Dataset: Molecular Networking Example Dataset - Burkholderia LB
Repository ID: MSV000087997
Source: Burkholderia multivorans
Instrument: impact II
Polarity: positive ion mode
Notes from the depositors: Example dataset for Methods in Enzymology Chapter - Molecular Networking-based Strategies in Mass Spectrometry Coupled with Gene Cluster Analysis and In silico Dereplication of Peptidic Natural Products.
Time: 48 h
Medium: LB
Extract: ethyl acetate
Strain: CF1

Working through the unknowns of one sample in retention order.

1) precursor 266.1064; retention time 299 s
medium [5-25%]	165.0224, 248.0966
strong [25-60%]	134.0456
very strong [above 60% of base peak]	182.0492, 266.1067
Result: [M+H]+ of C11H15N5OS, probably CSc1nc(NCC=C(C)CO)c2[nH]cnc2n1.
Peak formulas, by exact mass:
- 266.1067 = C11H16N5OS+ precursor
- 248.0966 = C11H14N5S+
- 182.0492 = C6H8N5S+ (*Nc1nc(SC)nc2nc[nH]c12)
- 165.0224 = C6H5N4S+ (*c1nc(SC)nc2nc[nH]c12)
- 134.0456 = C5H4N5+
Chance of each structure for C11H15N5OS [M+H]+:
- CSc1nc(NCC=C(C)CO)c2[nH]cnc2n1 0.79
- other 0.21

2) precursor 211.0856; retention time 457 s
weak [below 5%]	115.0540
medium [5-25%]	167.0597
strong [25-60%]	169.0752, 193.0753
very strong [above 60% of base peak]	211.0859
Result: [M+H]+ of C13H10N2O, probably 1-acetyl beta carboline, CC(=O)c1nccc2c1[nH]c1ccccc12.
Peak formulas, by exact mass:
- 211.0859 = C13H11N2O+ precursor
- 193.0753 = C13H9N2+
- 169.0752 = C11H9N2+
- 167.0597 = C11H7N2+
- 115.0540 = C9H7+
Chance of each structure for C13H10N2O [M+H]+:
- 1-acetyl beta carboline, CC(=O)c1nccc2c1[nH]c1ccccc12 0.74
- 1-(3H-benzo[e]benzimidazol-2-yl)ethanone, CC(=O)c1nc2c(ccc3ccccc32)[nH]1 0.05
- other 0.21

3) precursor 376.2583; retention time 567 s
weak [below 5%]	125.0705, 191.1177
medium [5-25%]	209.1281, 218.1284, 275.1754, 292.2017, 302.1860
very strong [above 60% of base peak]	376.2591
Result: [M+H]+ of C21H33N3O3; best candidate, uncertain: CC(C)(C)C(=O)Nc1cc(NC(=O)C(C)(C)C)cc(NC(=O)C(C)(C)C)c1.
Peak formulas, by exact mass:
- 376.2591 = C21H34N3O3+ precursor
- 302.1860 = C17H24N3O2+
- 292.2017 = C16H26N3O2+
- 275.1754 = C16H23N2O2+
- 218.1284 = C12H16N3O+
- 209.1281 = C11H17N2O2+
- 191.1177 = C11H15N2O+
- 125.0705 = C6H9N2O+
Chance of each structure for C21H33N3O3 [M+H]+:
- CC(C)(C)C(=O)Nc1cc(NC(=O)C(C)(C)C)cc(NC(=O)C(C)(C)C)c1 0.69
- other 0.31

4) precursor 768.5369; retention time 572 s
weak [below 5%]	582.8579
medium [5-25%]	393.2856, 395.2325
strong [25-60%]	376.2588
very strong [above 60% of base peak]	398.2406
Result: Best ion formula, uncertain: C42H70N7O6+. Another ion of the same compound would help confirm this.

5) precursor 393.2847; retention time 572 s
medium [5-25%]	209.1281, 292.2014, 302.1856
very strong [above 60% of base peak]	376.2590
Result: [M+NH4]+ of C21H33N3O3; best candidate, uncertain: CC(C)(C)C(=O)Nc1cc(NC(=O)C(C)(C)C)cc(NC(=O)C(C)(C)C)c1.
Peak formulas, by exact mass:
- 376.2590 = C21H34N3O3+
- 292.2014 = C16H26N3O2+
- 209.1281 = C11H17N2O2+
Chance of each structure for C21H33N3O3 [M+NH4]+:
- CC(C)(C)C(=O)Nc1cc(NC(=O)C(C)(C)C)cc(NC(=O)C(C)(C)C)c1 0.65
- N-[3,5-bis(2-methylbutanoylamino)phenyl]-2-methylbutanamide, CCC(C)C(=O)Nc1cc(NC(=O)C(C)CC)cc(NC(=O)C(C)CC)c1 0.05
- other 0.30

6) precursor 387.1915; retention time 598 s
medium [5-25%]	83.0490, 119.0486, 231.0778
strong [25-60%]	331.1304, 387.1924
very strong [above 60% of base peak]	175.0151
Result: Best ion formula, uncertain: C21H27N2O5+.
Peak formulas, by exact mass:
- 387.1924 = C21H27N2O5+ precursor
- 331.1304 = C17H19N2O5+
- 231.0778 = C12H11N2O3+
- 119.0486 = C8H7O+
- 83.0490 = C5H7O+

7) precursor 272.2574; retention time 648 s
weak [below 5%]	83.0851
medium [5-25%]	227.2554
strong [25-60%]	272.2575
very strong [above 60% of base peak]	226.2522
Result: [M+H]+ of C16H33NO2; a weak lead is 2-aminohexadecanoic acid, CCCCCCCCCCCCCCC(N)C(=O)O or something close to it.
Peak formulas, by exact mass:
- 272.2575 = C16H34NO2+ precursor
- 226.2522 = C15H32N+
- 83.0851 = C6H11+
Chance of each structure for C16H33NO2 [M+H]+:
- 2-aminohexadecanoic acid, CCCCCCCCCCCCCCC(N)C(=O)O 0.53
- other 0.47

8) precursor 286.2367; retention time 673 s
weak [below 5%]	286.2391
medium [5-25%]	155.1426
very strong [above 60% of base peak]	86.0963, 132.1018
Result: [M+H]+ of C16H31NO3; a weak lead is 2-(decanoylamino)hexanoic acid, CCCCCCCCCC(=O)NC(CCCC)C(=O)O or something close to it.
Peak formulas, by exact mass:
- 286.2391 = C16H32NO3+ precursor
- 155.1426 = C10H19O+
- 132.1018 = C6H14NO2+
- 86.0963 = C5H12N+
Chance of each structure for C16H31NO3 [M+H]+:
- Leu-C10:0, CCCCCCCCCC(=O)NC(CC(C)C)C(=O)O 0.30
- 2-(decanoylamino)hexanoic acid, CCCCCCCCCC(=O)NC(CCCC)C(=O)O 0.04
- 2-(decanoylamino)-3-methylpentanoic acid, CCCCCCCCCC(=O)NC(C(=O)O)C(C)CC (in silico) 0.03
- other 0.63

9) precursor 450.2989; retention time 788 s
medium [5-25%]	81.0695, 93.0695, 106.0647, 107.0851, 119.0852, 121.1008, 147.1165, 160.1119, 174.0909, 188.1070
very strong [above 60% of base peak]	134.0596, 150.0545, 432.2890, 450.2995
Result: Best ion formula, uncertain: C29H40NO3+.
Peak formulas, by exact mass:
- 450.2995 = C29H40NO3+ precursor
- 432.2890 = C29H38NO2+
- 188.1070 = C12H14NO+
- 174.0909 = C11H12NO+
- 160.1119 = C11H14N+
- 150.0545 = C8H8NO2+
- 147.1165 = C11H15+
- 134.0596 = C8H8NO+
- 121.1008 = C9H13+
- 119.0852 = C9H11+
- 107.0851 = C8H11+
- 106.0647 = C7H8N+
- 93.0695 = C7H9+
- 81.0695 = C6H9+

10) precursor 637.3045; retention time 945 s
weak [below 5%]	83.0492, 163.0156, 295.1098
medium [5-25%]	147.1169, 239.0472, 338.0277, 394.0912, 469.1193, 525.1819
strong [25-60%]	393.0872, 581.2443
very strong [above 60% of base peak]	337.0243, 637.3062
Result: Best ion formula, uncertain: C33H51O8P2+.
Peak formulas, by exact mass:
- 637.3062 = C33H51O8P2+ precursor
- 581.2443 = C29H43O8P2+
- 525.1819 = C25H35O8P2+
- 469.1193 = C21H27O8P2+
- 393.0872 = C15H23O8P2+
- 163.0156 = C5H8O4P+
- 147.1169 = C11H15+
- 83.0492 = C5H7O+
Chance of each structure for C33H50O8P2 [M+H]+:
- CC(C)(C)c1ccc(OP2(=O)OCC3(CO2)COP(=O)(Oc2ccc(C(C)(C)C)cc2C(C)(C)C)OC3)c(C(C)(C)C)c1 0.47
- other 0.53

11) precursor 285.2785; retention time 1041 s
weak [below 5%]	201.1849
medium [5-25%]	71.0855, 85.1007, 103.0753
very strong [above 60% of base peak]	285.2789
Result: C18H37O2+; most likely C18H36O2 as [M+H]+. No structure assigned.
Peak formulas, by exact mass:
- 285.2789 = C18H37O2+ precursor
- 201.1849 = C12H25O2+
- 103.0753 = C5H11O2+
- 85.1007 = C6H13+
- 71.0855 = C5H11+
Chance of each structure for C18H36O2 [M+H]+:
- Palmityl acetate, CCCCCCCCCCCCCCCCOC(C)=O 0.31
- tridecyl 2-methylbutanoate, CCCCCCCCCCCCCOC(=O)C(C)CC 0.12
- ethyl hexadecanoate, CCCCCCCCCCCCCCCC(=O)OCC 0.04
- other 0.53

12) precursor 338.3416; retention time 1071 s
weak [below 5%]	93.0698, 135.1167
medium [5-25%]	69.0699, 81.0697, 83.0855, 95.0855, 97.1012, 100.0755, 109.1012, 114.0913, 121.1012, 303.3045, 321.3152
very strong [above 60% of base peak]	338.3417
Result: C22H44NO+; most likely C22H43NO as [M+H]+. No structure assigned. Class: Fatty Acyls.
Peak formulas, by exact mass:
- 338.3417 = C22H44NO+ precursor
- 321.3152 = C22H41O+
- 303.3045 = C22H39+
- 135.1167 = C10H15+
- 121.1012 = C9H13+
- 114.0913 = C6H12NO+
- 109.1012 = C8H13+
- 100.0755 = C5H10NO+
- 97.1012 = C7H13+
- 95.0855 = C7H11+
- 93.0698 = C7H9+
- 83.0855 = C6H11+
- 81.0697 = C6H9+
- 69.0699 = C5H9+

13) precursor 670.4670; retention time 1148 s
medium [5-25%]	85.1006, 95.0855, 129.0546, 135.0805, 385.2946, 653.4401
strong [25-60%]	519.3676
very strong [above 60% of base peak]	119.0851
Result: Best ion formula, uncertain: C40H64NO7+.
Peak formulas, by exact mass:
- 653.4401 = C40H61O7+
- 519.3676 = C31H51O6+
- 385.2946 = C22H41O5+
- 135.0805 = C9H11O+
- 129.0546 = C6H9O3+
- 119.0851 = C9H11+
- 95.0855 = C7H11+
- 85.1006 = C6H13+
Chance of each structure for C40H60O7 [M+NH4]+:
- CCCCCCCCCCCCCCCC(=O)OCC(O)C1OC(c2ccc(C)c(C)c2)OC2COC(c3ccc(C)c(C)c3)OC21 (in silico) 0.11
- CCCCCCCCCCCCCCCC(=O)OC(CO)C1OC(c2ccc(C)c(C)c2)OC2COC(c3ccc(C)c(C)c3)OC21 (in silico) 0.03
- other 0.86

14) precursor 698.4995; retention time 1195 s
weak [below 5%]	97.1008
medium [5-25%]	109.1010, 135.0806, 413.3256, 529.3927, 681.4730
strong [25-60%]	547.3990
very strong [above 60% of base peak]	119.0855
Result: Best ion formula, uncertain: C42H68NO7+.
Peak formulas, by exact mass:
- 681.4730 = C42H65O7+
- 547.3990 = C33H55O6+
- 529.3927 = C33H53O5+
- 413.3256 = C24H45O5+
- 135.0806 = C9H11O+
- 119.0855 = C9H11+
- 109.1010 = C8H13+
- 97.1008 = C7H13+
Chance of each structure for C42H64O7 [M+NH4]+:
- CCCCCCCCCCCCCCCCCC(=O)OCC(O)C1OC(c2ccc(C)c(C)c2)OC2COC(c3ccc(C)c(C)c3)OC21 0.33
- other 0.67

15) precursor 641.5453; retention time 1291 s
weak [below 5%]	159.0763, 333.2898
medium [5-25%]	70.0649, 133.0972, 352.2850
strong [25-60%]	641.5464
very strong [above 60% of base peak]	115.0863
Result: C37H73N2O6+; most likely C37H72N2O6 as [M+H]+. No structure assigned.
Peak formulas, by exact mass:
- 641.5464 = C37H73N2O6+ precursor
- 352.2850 = C21H38NO3+
- 333.2898 = C21H37N2O+
- 159.0763 = C6H11N2O3+
- 133.0972 = C5H13N2O2+
- 115.0863 = C5H11N2O+
- 70.0649 = C4H8N+

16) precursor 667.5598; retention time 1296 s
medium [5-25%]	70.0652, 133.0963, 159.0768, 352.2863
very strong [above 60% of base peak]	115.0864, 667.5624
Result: Best ion formula, uncertain: C39H75N2O6+.
Peak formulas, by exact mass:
- 667.5624 = C39H75N2O6+ precursor
- 159.0768 = C6H11N2O3+
- 133.0963 = C5H13N2O2+
- 115.0864 = C5H11N2O+
- 70.0652 = C4H8N+
